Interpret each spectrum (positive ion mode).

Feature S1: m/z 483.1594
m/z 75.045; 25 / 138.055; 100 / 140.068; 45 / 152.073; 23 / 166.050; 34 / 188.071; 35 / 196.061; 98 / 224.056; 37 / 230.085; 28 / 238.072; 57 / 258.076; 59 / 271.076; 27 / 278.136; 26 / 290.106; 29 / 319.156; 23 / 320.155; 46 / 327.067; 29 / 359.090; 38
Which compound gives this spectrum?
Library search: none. No confident formula. By mass alone: 75.045 C3H7O2+. tR 1.1 min.

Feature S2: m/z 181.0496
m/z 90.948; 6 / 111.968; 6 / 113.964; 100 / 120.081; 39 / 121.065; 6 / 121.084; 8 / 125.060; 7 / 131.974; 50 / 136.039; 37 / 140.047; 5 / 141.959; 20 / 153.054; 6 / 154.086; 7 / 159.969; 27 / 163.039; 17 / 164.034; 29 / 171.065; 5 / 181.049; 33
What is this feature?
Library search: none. No confident formula. Mass differences fit H2O to 163.039. tR 1.4 min.

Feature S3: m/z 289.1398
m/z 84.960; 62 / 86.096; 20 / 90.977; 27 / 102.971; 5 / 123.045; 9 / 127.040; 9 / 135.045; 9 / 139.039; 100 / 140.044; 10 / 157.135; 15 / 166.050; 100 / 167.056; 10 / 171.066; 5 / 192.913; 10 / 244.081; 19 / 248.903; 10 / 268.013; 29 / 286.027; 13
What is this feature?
Best ion formula, uncertain: C12H21N2O6+. Much of the strong signal is not assigned to this ion. tR 1.6 min.

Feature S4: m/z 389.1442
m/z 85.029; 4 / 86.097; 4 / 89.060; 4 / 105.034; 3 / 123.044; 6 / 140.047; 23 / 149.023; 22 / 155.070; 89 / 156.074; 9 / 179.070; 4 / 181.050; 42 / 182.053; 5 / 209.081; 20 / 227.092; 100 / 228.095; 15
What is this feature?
[M+H]+ of C17H24O10; a weak lead is COc1cc(C(=O)CCOC2OC(CO)C(O)C(O)C2O)cc(OC)c1O or something close to it. Confidence 0.51. tR 1.9 min.

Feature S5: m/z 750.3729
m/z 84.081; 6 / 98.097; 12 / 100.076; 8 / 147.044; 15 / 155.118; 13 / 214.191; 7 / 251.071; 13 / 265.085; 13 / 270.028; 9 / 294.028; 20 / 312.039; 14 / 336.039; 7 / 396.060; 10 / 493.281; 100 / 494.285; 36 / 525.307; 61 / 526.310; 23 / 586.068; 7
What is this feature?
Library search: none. No confident formula. By mass alone: 98.097 C6H12N+, 84.081 C5H10N+. tR 1.9 min.

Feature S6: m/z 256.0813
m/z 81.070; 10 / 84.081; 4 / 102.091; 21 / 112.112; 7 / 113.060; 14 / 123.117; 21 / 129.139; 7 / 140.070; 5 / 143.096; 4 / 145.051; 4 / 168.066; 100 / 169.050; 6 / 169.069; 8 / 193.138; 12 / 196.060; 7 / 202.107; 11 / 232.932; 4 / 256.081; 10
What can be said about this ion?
Ion C11H14NO6+, likely [M+H]+ of C11H13NO6; structure open. A better scan would help confirm this. Confidence 0.87. tR 2.3 min.

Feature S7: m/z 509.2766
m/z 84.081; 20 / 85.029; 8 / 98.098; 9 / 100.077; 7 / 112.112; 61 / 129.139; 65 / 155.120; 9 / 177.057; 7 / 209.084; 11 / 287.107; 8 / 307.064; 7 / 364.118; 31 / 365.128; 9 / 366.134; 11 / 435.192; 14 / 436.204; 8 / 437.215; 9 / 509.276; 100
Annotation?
Ion C28H37N4O5+, likely [M+H]+ of C28H36N4O5; structure open. Confidence 0.76. tR 2.3 min.

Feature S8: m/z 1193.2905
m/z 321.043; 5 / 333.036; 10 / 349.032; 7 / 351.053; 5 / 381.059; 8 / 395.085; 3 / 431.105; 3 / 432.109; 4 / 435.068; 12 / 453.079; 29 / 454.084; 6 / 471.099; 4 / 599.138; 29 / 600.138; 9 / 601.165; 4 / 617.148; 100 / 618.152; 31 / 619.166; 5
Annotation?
Best ion formula, uncertain: C54H58NaO29+. Another ion of the same compound would help confirm this. Much of the strong signal is not assigned to this ion. tR 2.8 min.

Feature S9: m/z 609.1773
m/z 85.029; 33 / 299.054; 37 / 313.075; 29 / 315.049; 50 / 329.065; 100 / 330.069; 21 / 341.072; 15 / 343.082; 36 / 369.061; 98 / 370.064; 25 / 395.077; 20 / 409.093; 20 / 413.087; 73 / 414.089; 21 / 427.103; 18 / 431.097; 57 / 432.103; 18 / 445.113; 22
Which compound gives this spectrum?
Ion C28H33O15+, likely [M+H]+ of C28H32O15; structure open. Confidence 0.75. tR 2.9 min.

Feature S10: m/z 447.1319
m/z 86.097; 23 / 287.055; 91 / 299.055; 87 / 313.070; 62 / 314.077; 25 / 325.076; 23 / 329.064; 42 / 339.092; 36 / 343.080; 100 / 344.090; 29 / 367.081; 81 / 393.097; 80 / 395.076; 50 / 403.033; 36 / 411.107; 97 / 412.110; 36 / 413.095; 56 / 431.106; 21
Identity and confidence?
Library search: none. No confident formula. By mass alone: 86.097 C5H12N+. Commonly read as 86.097 (leucine or isoleucine immonium), though other structures fit. tR 3.0 min.

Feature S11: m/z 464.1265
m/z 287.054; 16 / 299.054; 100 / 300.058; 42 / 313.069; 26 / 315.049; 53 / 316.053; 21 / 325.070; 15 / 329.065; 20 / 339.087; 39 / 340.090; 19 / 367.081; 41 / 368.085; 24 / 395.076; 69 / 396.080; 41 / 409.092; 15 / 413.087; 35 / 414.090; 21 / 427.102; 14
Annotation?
Composition C22H23O11+; not identified further. The selected precursor is its M+1 isotope peak. Confidence 0.95. tR 3.0 min.

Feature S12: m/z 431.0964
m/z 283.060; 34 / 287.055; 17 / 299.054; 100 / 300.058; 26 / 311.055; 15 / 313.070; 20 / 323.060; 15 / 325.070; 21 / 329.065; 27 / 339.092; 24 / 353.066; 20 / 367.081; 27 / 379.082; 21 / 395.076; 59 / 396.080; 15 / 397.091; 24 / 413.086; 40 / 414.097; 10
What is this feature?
Ion C21H19O10+, likely [M+H]+ of C21H18O10; structure open. Class: Flavonoids. Confidence 0.87. tR 3.0 min.
Candidates for C21H18O10 [M+H]+, with the chance of each: Derhamnosylmaysin, CC1OC(c2c(O)cc3oc(-c4ccc(O)c(O)c4)cc(=O)c3c2O)C(O)C(O)C1=O (12%) | something else (88%)

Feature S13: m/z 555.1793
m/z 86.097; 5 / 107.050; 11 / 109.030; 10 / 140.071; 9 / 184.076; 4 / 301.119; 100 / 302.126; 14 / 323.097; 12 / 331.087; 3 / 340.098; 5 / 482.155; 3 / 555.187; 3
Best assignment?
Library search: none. No confident formula. By mass alone: 140.071 C7H10NO2+, 86.097 C5H12N+. tR 3.2 min.

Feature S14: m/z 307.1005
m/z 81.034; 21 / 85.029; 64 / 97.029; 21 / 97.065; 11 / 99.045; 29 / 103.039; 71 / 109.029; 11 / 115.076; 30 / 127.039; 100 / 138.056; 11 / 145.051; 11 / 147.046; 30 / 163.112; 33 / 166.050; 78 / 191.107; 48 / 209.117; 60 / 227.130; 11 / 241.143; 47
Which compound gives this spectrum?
Best ion formula, uncertain: C12H19O9+. A better scan would help confirm this. Confidence 0.72. tR 3.3 min.
Candidates for C12H20O10 [M+H-H2O]+, with the chance of each: CC(O)(CC(=O)O)CC(=O)OCC1OC(O)C(O)C(O)C1O (24%) | OCC1=CC(O)C(O)C(OC2C(CO)OC(O)C(O)C2O)O1 (3%) | something else (73%)

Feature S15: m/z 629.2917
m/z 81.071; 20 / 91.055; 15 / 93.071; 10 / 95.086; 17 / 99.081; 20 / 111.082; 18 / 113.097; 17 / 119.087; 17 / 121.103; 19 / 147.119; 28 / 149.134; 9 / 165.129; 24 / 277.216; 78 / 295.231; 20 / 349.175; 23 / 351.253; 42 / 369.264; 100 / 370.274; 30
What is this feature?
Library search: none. No confident formula. By mass alone: 99.081 C6H11O+, 95.086 C7H11+, 93.071 C7H9+, 91.055 C7H7+. tR 3.7 min.

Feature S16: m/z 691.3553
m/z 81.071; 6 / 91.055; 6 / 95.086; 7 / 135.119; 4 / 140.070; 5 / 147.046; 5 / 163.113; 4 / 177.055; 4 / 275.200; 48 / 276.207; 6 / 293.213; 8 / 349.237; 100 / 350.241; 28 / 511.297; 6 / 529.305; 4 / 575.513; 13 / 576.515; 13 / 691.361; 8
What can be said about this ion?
Peaks explained: 349.237 C21H33O4+, 275.200 C18H27O2+. Best ion formula, uncertain: C33H55O15+. Confidence 0.51. tR 3.8 min.

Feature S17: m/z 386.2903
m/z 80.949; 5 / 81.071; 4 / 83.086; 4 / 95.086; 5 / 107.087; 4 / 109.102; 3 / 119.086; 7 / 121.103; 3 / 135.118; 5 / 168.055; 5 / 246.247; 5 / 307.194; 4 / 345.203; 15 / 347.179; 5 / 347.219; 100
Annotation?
Main product ions: 119.086 C9H11+, 95.086 C7H11+. Best ion formula, uncertain: C21H40NO5+. Much of the strong signal is not assigned to this ion. tR 5.4 min.

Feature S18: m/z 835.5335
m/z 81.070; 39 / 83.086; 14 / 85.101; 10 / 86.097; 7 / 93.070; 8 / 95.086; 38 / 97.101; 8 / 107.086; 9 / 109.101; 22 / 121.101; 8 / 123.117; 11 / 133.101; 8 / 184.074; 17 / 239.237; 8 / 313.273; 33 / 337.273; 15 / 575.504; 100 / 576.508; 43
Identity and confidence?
Ion C43H80O13P+, likely [M+H]+ of C43H79O13P; structure open. Class: Glycerophospholipids. Confidence 0.86. tR 5.6 min.

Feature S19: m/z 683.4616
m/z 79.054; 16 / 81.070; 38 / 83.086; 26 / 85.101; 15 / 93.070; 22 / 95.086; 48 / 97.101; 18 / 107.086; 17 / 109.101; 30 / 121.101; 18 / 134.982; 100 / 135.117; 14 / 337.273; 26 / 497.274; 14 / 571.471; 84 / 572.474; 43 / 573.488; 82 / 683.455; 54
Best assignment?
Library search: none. No confident formula. By mass alone: 109.101 C8H13+, 95.086 C7H11+, 93.070 C7H9+, 83.086 C6H11+, 81.070 C6H9+. tR 5.8 min.

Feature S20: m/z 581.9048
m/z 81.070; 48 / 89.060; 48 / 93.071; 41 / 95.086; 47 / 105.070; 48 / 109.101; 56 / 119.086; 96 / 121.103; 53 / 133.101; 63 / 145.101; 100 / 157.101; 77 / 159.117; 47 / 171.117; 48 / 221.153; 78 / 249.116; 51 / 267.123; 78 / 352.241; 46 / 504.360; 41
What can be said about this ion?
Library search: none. No confident formula. By mass alone: 157.101 C12H13+, 145.101 C11H13+, 133.101 C10H13+, 119.086 C9H11+, 109.101 C8H13+. tR 5.8 min.

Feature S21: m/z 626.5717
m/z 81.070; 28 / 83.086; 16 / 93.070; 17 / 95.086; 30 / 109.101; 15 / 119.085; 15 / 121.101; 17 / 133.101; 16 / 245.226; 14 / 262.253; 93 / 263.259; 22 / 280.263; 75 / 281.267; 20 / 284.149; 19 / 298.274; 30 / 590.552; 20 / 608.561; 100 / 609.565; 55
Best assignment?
Ion C38H76NO5+, likely [M+H]+ of C38H75NO5; structure open. Confidence 0.95. tR 5.9 min.

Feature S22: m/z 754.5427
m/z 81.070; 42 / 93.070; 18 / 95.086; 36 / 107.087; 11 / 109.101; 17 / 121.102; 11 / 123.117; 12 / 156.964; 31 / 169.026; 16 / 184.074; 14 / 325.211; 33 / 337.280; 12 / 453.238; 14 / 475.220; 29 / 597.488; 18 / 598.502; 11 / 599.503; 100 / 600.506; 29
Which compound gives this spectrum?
Best ion formula, uncertain: C42H77NO8P+. A better scan would help confirm this. Confidence 0.73. tR 6.5 min.
Candidates for C42H76NO8P [M+H]+, with the chance of each: CCCCCC=CCC=CCCCCCCCC(=O)OCC(COP(=O)(O)OCCNC)OC(=O)CCCCCCCC=CCC=CCCCCC (10%) | something else (90%)

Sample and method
Species: Zea mays with Bacillus subtilis
Instrument: Q-Exactive
Study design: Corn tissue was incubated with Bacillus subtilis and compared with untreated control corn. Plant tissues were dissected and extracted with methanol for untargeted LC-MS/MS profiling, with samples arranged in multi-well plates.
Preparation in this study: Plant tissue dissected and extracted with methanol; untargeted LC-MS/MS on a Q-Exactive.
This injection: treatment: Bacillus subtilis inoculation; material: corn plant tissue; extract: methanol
Study: Corn-Bacillus Interaction V
Keywords: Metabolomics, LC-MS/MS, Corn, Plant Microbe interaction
